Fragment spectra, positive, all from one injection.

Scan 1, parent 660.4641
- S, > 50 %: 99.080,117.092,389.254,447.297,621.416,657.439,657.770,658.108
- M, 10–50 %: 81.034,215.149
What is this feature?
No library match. Formula: undetermined. Low-mass fragments fit 117.092 C6H13O2+, 99.080 C6H11O+, 81.034 C5H5O+. Retention time: 10.0 min.

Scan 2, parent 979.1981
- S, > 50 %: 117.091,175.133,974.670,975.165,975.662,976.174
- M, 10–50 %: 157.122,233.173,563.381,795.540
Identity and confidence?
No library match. Formula: undetermined. Low-mass fragments fit 117.091 C6H13O2+. Retention time: 10.0 min.

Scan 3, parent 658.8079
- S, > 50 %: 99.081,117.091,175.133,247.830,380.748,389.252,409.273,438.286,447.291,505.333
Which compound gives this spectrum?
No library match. Formula: undetermined. Low-mass fragments fit 117.091 C6H13O2+, 99.081 C6H11O+. Retention time: 10.0 min.

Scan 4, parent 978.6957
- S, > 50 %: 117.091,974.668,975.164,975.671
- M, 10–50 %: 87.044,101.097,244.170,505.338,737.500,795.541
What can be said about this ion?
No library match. Formula: undetermined. Low-mass fragments fit 117.091 C6H13O2+, 101.097 C6H13O+, 87.044 C4H7O2+. Retention time: 10.0 min.

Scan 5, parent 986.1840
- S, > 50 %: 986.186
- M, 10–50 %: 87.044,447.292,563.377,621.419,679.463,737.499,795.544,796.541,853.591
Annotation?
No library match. Formula: undetermined. Low-mass fragments fit 87.044 C4H7O2+. Retention time: 10.0 min.

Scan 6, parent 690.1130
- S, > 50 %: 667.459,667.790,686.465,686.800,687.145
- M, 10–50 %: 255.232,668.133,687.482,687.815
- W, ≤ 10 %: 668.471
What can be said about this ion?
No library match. Formula: undetermined. Retention time: 10.1 min.

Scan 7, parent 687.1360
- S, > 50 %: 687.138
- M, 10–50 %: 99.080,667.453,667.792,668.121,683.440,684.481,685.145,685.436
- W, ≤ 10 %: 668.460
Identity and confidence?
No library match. Formula: undetermined. Low-mass fragments fit 99.080 C6H11O+. Retention time: 10.1 min.

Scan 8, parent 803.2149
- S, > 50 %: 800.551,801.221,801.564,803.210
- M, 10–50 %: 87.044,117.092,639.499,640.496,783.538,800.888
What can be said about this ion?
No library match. Formula: undetermined. Low-mass fragments fit 87.044 C4H7O2+. Retention time: 10.1 min.

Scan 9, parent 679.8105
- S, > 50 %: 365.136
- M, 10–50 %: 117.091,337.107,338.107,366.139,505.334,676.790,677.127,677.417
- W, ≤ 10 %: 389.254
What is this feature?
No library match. Formula: undetermined. Low-mass fragments fit 117.091 C6H13O2+. Retention time: 10.2 min.

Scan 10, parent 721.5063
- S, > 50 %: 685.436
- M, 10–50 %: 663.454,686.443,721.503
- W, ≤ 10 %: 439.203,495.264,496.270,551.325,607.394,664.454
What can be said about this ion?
Ion formula probably C44H70N2O4P+. This ion alone may not settle the call. Some main peaks are unassigned, so the spectrum may be mixed. Retention time: 10.3 min.

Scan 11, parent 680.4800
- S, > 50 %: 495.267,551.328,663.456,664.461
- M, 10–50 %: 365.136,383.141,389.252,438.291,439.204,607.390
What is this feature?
Ion formula probably C42H67NO4P+. Retention time: 10.3 min.
Assigned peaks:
  m/z 664.461 C42H65O4P+•
  m/z 663.456 C42H64O4P+ loss of NH3
  m/z 607.390 C38H56O4P+ loss of C4H11N
  m/z 551.328 C34H48O4P+
  m/z 495.267 C30H40O4P+
  m/z 439.204 C26H32O4P+
  m/z 383.141 C22H24O4P+

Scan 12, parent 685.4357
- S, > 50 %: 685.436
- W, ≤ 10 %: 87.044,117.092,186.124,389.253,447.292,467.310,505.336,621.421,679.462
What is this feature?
Ion formula probably C42H63NaO4P+. This ion alone may not settle the call. Retention time: 10.3 min.

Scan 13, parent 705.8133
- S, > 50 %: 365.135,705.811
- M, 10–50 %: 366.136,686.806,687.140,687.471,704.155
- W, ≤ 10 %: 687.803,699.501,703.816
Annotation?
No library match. Formula: undetermined. Precursor loses H2O to 687.803. Retention time: 10.4 min.

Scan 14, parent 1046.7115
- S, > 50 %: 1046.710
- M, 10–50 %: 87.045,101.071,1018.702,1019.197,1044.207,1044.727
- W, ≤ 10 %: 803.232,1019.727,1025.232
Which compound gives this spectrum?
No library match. Formula: undetermined. Low-mass fragments fit 101.071 C4H9N2O+. Retention time: 10.4 min.

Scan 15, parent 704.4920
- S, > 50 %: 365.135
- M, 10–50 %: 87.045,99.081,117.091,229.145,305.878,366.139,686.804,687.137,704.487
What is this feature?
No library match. Formula: undetermined. Low-mass fragments fit 117.091 C6H13O2+, 99.081 C6H11O+, 87.045 C4H7O2+. Retention time: 10.4 min.

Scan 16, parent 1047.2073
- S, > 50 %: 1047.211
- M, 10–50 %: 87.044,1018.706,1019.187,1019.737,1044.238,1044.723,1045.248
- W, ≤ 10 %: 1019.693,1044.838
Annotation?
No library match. Formula: undetermined. Low-mass fragments fit 87.044 C4H7O2+. Retention time: 10.4 min.

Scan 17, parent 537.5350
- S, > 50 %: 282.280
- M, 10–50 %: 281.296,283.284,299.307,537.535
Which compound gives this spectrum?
Tentatively N-[2-(hexadecanoylamino)ethyl]hexadecanamide, CCCCCCCCCCCCCCCC(=O)NCCNC(=O)CCCCCCCCCCCCCCC or a related isomer (C34H68N2O2, [M+H]+). Retention time: 10.5 min.
Candidates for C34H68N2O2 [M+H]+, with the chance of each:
  N-[2-(hexadecanoylamino)ethyl]hexadecanamide, CCCCCCCCCCCCCCCC(=O)NCCNC(=O)CCCCCCCCCCCCCCC 0.68
  none of these 0.32
Assigned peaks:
  m/z 537.535 C34H69N2O2+ precursor
  m/z 299.307 C18H39N2O+
  m/z 282.280 C18H36NO+
  m/z 281.296 C18H37N2+

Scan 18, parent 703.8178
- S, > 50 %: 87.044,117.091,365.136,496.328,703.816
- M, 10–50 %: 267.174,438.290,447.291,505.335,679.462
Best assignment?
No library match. Formula: undetermined. Low-mass fragments fit 117.091 C6H13O2+, 87.044 C4H7O2+. Retention time: 10.5 min.

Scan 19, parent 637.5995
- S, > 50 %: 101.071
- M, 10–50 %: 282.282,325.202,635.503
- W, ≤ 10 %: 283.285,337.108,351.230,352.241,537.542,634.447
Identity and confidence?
Reads as inorganic or metal-containing ion. This scan alone may not settle the call. Retention time: 10.5 min.

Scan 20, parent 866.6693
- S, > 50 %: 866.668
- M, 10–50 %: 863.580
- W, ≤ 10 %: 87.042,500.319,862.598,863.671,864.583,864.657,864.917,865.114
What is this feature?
Ion formula probably C48H93NNaO10+. This ion alone may not settle the call. Retention time: 10.6 min.

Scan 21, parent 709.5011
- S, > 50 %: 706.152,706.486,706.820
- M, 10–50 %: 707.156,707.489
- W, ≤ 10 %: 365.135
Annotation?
Ion formula probably C42H70NaO7+. This ion alone may not settle the call. Some main peaks are unassigned, so the spectrum may be mixed. Retention time: 10.7 min.

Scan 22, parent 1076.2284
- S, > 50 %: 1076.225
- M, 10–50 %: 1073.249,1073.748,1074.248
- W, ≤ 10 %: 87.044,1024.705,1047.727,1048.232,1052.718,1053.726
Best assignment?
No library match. Formula: undetermined. Precursor loses CO to 1048.232. Low-mass fragments fit 87.044 C4H7O2+. Retention time: 10.7 min.

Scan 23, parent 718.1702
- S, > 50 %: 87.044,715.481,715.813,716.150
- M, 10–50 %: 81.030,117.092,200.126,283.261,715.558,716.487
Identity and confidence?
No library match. Formula: undetermined. Low-mass fragments fit 117.092 C6H13O2+, 87.044 C4H7O2+. Retention time: 10.7 min.

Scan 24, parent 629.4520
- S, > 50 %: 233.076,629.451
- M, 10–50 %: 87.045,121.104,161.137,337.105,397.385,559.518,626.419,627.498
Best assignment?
Ion formula probably C37H61N2O6+. This scan alone may not settle the call. Retention time: 10.8 min.

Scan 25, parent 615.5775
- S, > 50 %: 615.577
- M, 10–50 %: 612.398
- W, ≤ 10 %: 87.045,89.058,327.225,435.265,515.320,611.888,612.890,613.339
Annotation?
Ion formula probably C38H76N2NaO2+. This ion alone may not settle the call. Retention time: 10.8 min.

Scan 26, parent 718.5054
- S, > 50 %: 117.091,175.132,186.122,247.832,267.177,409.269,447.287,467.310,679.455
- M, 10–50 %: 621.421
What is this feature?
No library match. Formula: undetermined. Low-mass fragments fit 117.091 C6H13O2+. Retention time: 10.8 min.

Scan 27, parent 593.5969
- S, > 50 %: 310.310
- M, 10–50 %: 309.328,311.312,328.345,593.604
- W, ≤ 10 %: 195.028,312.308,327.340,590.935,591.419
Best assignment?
Tentatively CCCCCCCCCCCCCCCCCC(=O)NCCNC(=O)CCCCCCCCCCCCCCCCC or a related isomer (C38H76N2O2, [M+H]+). This scan alone may not settle the call. Retention time: 10.9 min.
Candidates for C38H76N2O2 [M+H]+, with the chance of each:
  CCCCCCCCCCCCCCCCCC(=O)NCCNC(=O)CCCCCCCCCCCCCCCCC 0.65
  CC(C)CCCCCCCCCCCCCCC(=O)NCCNC(=O)CCCCCCCCCCCCCCC(C)C 0.03
  none of these 0.32
Assigned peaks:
  m/z 593.604 C38H77N2O2+ precursor
  m/z 310.310 C20H40NO+
  m/z 309.328 C20H41N2+

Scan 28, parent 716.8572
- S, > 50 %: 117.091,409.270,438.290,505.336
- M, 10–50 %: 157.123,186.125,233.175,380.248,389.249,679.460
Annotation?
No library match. Formula: undetermined. Low-mass fragments fit 157.123 C9H17O2+, 117.091 C6H13O2+. Retention time: 10.9 min.

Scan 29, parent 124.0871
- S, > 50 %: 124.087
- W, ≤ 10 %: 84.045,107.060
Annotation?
Likely formula C6H9N3 ([M+H]+, ion C6H10N3+). This scan alone may not settle the call. Retention time: 11.0 min.
Candidates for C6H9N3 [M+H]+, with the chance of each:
  2-amino-4,6-dimethylpyrimidine, Cc1cc(C)nc(N)n1 0.31
  benzene-1,3,5-triamine, Nc1cc(N)cc(N)c1 0.08
  benzene-1,2,4-triamine, Nc1ccc(N)c(N)c1 0.05
  none of these 0.56
Assigned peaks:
  m/z 124.087 C6H10N3+ precursor
  m/z 107.060 C6H7N2+ loss of NH3

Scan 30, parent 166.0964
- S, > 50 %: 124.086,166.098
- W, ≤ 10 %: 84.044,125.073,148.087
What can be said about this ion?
Likely formula C8H11N3O ([M+H]+, ion C8H12N3O+). Retention time: 11.0 min.
Candidates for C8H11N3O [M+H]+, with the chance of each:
  CC(=O)Nc1ccc(C)c(N)n1 (in silico) 0.08
  CC(=O)Nc1cc(C)cc(N)n1 (in silico) 0.04
  CC(=O)Nc1nc(N)ccc1C (in silico) 0.03
  none of these 0.85
Assigned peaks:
  m/z 166.098 C8H12N3O+ precursor
  m/z 148.087 C8H10N3+ loss of H2O
  m/z 124.086 C6H10N3+ loss of C2H2O
  m/z 84.044 C4H6NO+ loss of C4H6N2

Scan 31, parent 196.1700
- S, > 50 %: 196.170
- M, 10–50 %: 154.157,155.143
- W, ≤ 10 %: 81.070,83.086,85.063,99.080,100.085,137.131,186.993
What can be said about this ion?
The ion is C12H22NO+. This scan alone may not settle the call. Retention time: 11.1 min.
Assigned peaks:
  m/z 196.170 C12H22NO+ precursor
  m/z 155.143 C10H19O+ loss of C2H3N
  m/z 99.080 C6H11O+ loss of C6H11N
  m/z 83.086 C6H11+
  m/z 81.070 C6H9+

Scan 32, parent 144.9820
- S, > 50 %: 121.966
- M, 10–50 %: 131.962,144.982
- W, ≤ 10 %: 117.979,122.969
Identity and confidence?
Reads as inorganic or metal-containing ion. Retention time: 11.1 min.

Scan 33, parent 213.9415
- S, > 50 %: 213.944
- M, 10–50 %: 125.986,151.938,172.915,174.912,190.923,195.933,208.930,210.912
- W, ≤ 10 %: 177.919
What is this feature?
Reads as inorganic or metal-containing ion. Retention time: 11.1 min.

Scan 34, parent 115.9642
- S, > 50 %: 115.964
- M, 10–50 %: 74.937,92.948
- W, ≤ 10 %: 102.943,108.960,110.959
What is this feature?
Reads as inorganic or metal-containing ion. Retention time: 11.1 min.

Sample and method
Source: Homo sapiens
Acquired on: maXis
Material: feces
Project: Danone fermentation study
